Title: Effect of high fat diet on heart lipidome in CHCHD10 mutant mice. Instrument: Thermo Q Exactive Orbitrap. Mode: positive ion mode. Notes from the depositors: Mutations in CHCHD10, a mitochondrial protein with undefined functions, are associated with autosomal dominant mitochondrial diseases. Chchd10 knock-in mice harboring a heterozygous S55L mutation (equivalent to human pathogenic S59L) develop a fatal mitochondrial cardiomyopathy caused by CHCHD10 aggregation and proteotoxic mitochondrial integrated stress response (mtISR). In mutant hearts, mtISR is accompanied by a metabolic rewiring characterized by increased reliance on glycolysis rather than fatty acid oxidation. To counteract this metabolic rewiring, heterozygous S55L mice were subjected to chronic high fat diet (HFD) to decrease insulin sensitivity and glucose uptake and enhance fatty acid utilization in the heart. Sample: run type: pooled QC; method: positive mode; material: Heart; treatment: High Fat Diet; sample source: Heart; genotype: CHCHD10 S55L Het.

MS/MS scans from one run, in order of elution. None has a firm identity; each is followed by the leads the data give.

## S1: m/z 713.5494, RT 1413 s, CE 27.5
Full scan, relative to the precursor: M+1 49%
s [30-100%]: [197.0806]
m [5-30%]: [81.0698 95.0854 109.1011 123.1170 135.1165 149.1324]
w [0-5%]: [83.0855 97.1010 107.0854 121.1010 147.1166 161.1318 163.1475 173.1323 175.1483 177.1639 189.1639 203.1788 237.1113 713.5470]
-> Ion formula probably C48H73O4+. Confidence 0.55.

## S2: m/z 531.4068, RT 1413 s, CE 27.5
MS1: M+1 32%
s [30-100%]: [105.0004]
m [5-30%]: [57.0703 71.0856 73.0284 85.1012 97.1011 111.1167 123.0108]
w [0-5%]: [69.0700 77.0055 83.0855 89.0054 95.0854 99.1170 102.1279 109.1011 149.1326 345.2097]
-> Assigned ions: 105.0004 C3H5O2S+, 57.0703 C4H9+. Likely CCCCCCCCCCCCOC(=O)CCSCCC(=O)OCCCCCCC(O)CCCCC or a close isomer (C30H58O5S, [M+H]+). Class: Carboxylic acids and derivatives. Confidence 0.86.
Candidates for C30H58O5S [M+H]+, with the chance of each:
- Didodecyl 3,3'-sulphinylbispropionate, CCCCCCCCCCCCOC(=O)CC[S+]([O-])CCC(=O)OCCCCCCCCCCCC, p=0.30
- CCCCCCCCCCCCOC(=O)CCSCCC(=O)OCCCCCCC(O)CCCCC, p=0.05
- CCCCCCCCCCCCOC(=O)CCSCC(O)C(=O)OCCCCCCCCCCCC, p=0.04
- CC(C)CCCCCCCCCOC(=O)CC[S+]([O-])CCC(=O)OCCCCCCCCCC(C)C (in silico), p=0.03
- CCCCCCCCCCCCOC(=O)CCSCCC(=O)OCCCCCCCCCCCCO (in silico), p=0.03
- something else, p=0.55

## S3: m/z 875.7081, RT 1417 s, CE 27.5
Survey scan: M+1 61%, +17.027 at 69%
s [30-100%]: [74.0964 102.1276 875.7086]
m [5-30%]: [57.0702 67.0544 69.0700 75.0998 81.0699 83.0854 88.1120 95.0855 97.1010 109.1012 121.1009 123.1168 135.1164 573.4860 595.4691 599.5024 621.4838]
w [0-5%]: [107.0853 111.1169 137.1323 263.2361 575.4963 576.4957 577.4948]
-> By mass alone: 102.1276 C6H16N+, 81.0699 C6H9+, 74.0964 C4H12N+.

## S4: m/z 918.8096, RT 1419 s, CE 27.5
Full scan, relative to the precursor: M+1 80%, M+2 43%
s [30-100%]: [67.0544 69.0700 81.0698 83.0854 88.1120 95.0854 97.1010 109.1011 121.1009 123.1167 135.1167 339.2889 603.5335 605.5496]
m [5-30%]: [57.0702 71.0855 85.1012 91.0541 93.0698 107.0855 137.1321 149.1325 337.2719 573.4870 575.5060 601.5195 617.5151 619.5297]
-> Main product ions: 603.5335 C39H71O4+, 121.1009 C9H13+, 109.1011 C8H13+, 95.0854 C7H11+, 81.0698 C6H9+, 67.0544 C5H7+. Ion formula probably C57H108NO7+. Confidence 0.80.

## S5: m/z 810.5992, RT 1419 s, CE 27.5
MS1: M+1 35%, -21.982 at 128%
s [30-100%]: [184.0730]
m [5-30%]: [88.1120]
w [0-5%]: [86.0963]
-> Likely formula C46H84NO8P ([M+H]+, ion C46H85NO8P+). Class: Glycerophospholipids. Confidence 0.90.

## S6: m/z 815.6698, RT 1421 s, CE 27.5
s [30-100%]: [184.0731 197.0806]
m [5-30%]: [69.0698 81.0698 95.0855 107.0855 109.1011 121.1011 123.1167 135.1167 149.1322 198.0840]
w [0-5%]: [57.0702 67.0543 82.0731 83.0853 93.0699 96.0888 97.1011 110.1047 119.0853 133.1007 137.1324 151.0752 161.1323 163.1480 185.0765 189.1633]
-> By mass alone: 109.1011 C8H13+, 95.0855 C7H11+, 81.0698 C6H9+.

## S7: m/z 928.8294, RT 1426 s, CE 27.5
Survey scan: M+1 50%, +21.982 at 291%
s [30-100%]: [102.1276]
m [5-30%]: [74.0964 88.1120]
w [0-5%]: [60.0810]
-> Ion formula probably C59H110NO6+. This scan alone may not settle the call. Confidence 0.80.

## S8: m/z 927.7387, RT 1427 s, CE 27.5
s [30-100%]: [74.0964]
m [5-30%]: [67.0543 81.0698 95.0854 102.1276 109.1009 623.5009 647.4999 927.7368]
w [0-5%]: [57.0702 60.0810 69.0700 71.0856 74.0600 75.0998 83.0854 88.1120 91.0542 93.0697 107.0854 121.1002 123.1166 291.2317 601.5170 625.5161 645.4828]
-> Ion formula probably C59H100NaO6+. Some main peaks are unassigned, so the spectrum may be mixed. The spectrum may be mixed.

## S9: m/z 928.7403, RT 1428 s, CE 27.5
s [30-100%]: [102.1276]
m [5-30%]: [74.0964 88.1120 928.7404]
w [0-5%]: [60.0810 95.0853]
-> By mass alone: 102.1276 C6H16N+, 88.1120 C5H14N+, 74.0964 C4H12N+. The spectrum may be mixed.

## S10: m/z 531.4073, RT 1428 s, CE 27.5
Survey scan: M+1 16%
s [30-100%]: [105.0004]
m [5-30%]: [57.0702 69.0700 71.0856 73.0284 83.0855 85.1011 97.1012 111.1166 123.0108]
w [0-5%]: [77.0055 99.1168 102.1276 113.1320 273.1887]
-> Likely CCCCCCCCCCCCOC(=O)CCSCCC(=O)OCCCCCCC(O)CCCCC or a close isomer (C30H58O5S, [M+H]+). Class: Carboxylic acids and derivatives. Confidence 0.87.
Candidates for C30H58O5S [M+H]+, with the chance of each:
- Didodecyl 3,3'-sulphinylbispropionate, CCCCCCCCCCCCOC(=O)CC[S+]([O-])CCC(=O)OCCCCCCCCCCCC, p=0.30
- CCCCCCCCCCCCOC(=O)CCSCCC(=O)OCCCCCCC(O)CCCCC, p=0.05
- CCCCCCCCCCCCOC(=O)CCSCC(O)C(=O)OCCCCCCCCCCCC, p=0.04
- CC(C)CCCCCCCCCOC(=O)CC[S+]([O-])CCC(=O)OCCCCCCCCCC(C)C (in silico), p=0.03
- CCCCCCCCCCCCOC(=O)CCSCCC(=O)OCCCCCCCCCCCCO (in silico), p=0.03
- something else, p=0.55

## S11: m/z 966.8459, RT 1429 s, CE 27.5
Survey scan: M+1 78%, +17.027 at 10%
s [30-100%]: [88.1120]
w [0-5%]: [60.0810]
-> Ion formula probably C62H112NO6+. This scan alone may not settle the call. Confidence 0.82.

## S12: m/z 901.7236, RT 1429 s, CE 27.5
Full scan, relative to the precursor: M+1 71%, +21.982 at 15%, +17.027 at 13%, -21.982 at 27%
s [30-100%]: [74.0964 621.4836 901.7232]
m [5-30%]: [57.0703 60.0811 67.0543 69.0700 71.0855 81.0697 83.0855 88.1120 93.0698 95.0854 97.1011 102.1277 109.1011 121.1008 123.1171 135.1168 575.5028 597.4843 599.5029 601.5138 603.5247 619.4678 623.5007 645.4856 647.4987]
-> Ion formula probably C57H98NaO6+. Confidence 0.76.

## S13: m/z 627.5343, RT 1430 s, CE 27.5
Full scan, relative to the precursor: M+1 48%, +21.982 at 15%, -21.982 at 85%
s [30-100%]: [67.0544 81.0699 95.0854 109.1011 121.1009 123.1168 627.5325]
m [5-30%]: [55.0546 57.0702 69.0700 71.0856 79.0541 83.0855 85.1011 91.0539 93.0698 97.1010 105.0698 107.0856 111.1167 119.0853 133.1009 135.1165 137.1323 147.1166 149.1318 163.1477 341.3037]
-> Likely formula C41H72O5 ([M+H-H2O]+, ion C41H71O4+). Confidence 0.87.

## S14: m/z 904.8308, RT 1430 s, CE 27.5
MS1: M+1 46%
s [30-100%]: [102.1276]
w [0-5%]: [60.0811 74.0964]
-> Ion formula probably C57H110NO6+. Confidence 0.86.

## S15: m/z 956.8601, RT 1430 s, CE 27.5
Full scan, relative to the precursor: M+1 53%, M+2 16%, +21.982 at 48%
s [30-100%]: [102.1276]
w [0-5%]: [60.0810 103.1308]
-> Ion formula probably C61H114NO6+. This scan alone may not settle the call. Confidence 0.85.

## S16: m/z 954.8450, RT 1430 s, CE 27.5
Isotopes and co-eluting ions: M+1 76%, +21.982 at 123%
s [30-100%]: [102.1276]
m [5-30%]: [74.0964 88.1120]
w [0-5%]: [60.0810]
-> Ion formula probably C61H112NO6+. Confidence 0.77.

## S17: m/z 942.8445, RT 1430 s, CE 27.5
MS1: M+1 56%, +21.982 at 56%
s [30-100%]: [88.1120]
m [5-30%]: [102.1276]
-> Ion formula probably C60H112NO6+. This scan alone may not settle the call. Confidence 0.80.

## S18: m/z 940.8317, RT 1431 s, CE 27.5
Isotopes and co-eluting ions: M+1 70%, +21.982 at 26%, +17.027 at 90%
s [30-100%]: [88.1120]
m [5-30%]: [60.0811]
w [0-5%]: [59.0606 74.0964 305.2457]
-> Ion formula probably C60H110NO6+. Confidence 0.86.

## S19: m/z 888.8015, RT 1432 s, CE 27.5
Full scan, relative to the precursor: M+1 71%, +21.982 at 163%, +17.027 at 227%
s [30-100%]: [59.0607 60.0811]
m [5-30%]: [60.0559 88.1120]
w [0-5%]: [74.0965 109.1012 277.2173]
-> Ion formula probably C56H106NO6+. This scan alone may not settle the call. Confidence 0.82.
